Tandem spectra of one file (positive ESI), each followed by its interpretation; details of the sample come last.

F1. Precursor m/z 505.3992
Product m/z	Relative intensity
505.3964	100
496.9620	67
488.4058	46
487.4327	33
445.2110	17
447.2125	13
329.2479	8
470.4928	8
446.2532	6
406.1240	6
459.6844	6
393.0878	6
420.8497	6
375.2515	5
Ion formula probably C30H53N2O4+. This scan alone may not settle the call. Some main peaks are unassigned, so the spectrum may be mixed. Eluted at 1179 s.

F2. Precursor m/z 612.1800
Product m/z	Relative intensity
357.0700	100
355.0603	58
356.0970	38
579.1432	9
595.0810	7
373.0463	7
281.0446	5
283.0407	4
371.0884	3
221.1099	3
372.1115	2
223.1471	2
Likely siloxane background ion. This scan alone may not settle the call. Eluted at 1229 s.

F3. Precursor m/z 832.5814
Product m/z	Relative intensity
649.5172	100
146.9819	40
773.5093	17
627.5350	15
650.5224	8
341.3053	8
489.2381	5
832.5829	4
A weak lead: PC 38:4, C46H84NO8P, [M+Na]+. Eluted at 1237 s.
Peaks:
- 832.5829: C46H84NNaO8P+ precursor
- 773.5093: C43H75NaO8P+ (C3H9N lost)
- 489.2381: C25H39NaO6P+
- 341.3053: C21H41O3+
- 146.9819: C2H5NaO4P+

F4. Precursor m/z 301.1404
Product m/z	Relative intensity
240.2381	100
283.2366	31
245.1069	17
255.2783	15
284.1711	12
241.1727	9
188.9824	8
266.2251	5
The ion is C16H22NaO4+. This ion alone may not settle the call. Eluted at 1213 s.

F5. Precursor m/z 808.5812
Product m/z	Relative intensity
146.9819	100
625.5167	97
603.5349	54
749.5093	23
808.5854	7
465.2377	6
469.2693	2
Ion formula probably C44H84NNaO8P+. Class: Glycerophospholipids. Eluted at 1253 s.
Peaks:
- 808.5854: C44H84NNaO8P+ precursor
- 749.5093: C41H75NaO8P+ (C3H9N lost)
- 465.2377: C23H39NaO6P+
- 146.9819: C2H5NaO4P+

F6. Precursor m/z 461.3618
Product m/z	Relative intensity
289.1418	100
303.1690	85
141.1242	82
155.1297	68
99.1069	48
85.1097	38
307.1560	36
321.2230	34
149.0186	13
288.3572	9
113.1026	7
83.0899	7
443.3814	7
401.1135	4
The ion is C29H49O4+. This scan alone may not settle the call. Some main peaks are unassigned, so the spectrum may be mixed. Eluted at 1258 s.

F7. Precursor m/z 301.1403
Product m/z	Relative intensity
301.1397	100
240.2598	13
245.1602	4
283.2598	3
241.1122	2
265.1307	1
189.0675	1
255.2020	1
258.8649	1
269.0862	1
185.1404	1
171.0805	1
The ion is C16H22NaO4+. This ion alone may not settle the call. Eluted at 1250 s.

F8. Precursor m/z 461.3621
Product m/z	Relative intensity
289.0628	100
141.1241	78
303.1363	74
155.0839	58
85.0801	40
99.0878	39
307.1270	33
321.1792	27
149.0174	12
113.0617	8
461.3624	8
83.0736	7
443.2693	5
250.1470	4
Ion formula probably C29H49O4+. This scan alone may not settle the call. Some main peaks are unassigned, so the spectrum may be mixed. Eluted at 1184 s.

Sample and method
MS platform: LTQ Velos ETD
Method: LC-MS/MS lipidomics, positive mode
Run type: pooled QC
Project: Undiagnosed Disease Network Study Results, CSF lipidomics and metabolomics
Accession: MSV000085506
